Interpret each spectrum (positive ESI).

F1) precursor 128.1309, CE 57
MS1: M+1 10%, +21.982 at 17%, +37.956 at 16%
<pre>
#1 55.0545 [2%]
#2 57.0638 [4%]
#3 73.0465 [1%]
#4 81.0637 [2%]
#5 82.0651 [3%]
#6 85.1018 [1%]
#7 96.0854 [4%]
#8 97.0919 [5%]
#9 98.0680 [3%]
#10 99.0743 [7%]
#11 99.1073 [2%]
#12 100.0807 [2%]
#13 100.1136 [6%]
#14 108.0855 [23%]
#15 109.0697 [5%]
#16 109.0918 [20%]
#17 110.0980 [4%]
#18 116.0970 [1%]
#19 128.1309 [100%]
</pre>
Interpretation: Low-mass fragments fit 55.0545 C4H7+. Retention 6.8 min.

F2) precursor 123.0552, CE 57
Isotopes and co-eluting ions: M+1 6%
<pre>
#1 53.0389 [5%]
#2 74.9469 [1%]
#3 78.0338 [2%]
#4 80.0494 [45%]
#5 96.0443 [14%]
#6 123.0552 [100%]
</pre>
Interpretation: [M+H]+ of C6H6N2O, probably Nicotinamide, NC(=O)c1cccnc1. Likely class: Pyridines and derivatives. Retention 6.8 min.
Fragment ions: m/z 123.0552 precursor; m/z 96.0443 C5H6NO+ (loss of HCN); m/z 80.0494 C5H6N+ (loss of HNCO); m/z 78.0338 C5H4N+ (loss of CH3NO); m/z 53.0389 C4H5+ (loss of C2H2N2O)
Possible structures for C6H6N2O [M+H]+ (probability): Nicotinamide, NC(=O)c1cccnc1 0.88; none of these 0.12

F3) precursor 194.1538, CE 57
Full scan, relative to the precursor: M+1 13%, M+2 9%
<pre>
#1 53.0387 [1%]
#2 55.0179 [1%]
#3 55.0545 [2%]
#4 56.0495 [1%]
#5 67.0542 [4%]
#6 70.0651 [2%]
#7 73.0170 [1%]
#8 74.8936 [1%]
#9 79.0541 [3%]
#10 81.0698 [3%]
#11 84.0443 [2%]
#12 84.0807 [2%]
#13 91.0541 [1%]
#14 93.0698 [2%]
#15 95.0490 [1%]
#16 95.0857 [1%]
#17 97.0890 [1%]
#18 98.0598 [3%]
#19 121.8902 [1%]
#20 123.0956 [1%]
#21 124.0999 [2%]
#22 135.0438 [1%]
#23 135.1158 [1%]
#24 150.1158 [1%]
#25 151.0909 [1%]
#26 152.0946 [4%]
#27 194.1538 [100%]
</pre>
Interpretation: Best ion formula, uncertain: C12H20NO+. Retention 6.8 min.
Fragment ions: m/z 194.1538 precursor; m/z 135.1158 C10H15+ (loss of C2H5NO); m/z 98.0598 C5H8NO+ (loss of C7H12); m/z 95.0857 C7H11+ (loss of C5H9NO); m/z 95.0490 C6H7O+ (loss of C6H13N); m/z 93.0698 C7H9+ (loss of C5H11NO); m/z 91.0541 C7H7+ (loss of C5H13NO); m/z 84.0807 C5H10N+ (loss of C7H10O); m/z 84.0443 C4H6NO+ (loss of C8H14); m/z 81.0698 C6H9+ (loss of C6H11NO); m/z 79.0541 C6H7+ (loss of C6H13NO); m/z 70.0651 C4H8N+ (loss of C8H12O); m/z 67.0542 C5H7+ (loss of C7H13NO); m/z 56.0495 C3H6N+ (loss of C9H14O); m/z 55.0545 C4H7+ (loss of C8H13NO); m/z 55.0179 C3H3O+ (loss of C9H17N); m/z 53.0387 C4H5+ (loss of C8H15NO)

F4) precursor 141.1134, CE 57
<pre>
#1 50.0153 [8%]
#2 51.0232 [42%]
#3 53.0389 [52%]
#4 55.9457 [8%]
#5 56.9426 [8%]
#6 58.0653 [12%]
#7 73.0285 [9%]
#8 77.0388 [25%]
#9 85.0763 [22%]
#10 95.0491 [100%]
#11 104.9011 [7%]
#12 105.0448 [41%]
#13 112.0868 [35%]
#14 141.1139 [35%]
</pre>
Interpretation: The ion is C6H13N4+. The spectrum may be mixed. Retention 6.8 min.

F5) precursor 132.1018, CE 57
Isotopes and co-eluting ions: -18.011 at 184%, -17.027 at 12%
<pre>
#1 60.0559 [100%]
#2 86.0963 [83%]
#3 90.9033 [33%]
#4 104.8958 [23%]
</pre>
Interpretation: C6H14NO2+; most likely C6H13NO2 as [M+H]+. No structure assigned. Retention 6.8 min.

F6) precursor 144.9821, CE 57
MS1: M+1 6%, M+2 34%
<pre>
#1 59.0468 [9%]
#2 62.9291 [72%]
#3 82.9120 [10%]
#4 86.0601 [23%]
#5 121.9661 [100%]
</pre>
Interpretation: Reads as inorganic or metal-containing ion. Retention 6.8 min.

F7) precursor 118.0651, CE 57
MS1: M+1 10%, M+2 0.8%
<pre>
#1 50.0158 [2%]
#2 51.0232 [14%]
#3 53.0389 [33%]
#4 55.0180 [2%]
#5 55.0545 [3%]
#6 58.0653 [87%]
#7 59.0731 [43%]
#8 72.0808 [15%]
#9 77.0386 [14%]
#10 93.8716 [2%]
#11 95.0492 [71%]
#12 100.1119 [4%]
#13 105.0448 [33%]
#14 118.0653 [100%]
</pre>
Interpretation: The ion is C8H8N+. Retention 6.9 min.

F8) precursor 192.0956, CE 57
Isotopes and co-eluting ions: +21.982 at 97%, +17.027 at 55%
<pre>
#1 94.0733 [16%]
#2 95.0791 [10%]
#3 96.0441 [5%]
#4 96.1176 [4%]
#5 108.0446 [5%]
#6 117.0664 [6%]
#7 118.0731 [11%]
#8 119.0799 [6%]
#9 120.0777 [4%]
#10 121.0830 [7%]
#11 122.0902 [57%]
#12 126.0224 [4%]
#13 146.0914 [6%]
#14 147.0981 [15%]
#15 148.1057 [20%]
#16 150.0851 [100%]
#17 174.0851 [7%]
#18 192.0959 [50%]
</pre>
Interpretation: Losses from the precursor: C2H2O to 150.0851, CO2 to 148.1057. Retention 6.9 min.

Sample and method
Instrument: Thermo Q Exactive HF hybrid Orbitrap
Run type: blank
Dataset: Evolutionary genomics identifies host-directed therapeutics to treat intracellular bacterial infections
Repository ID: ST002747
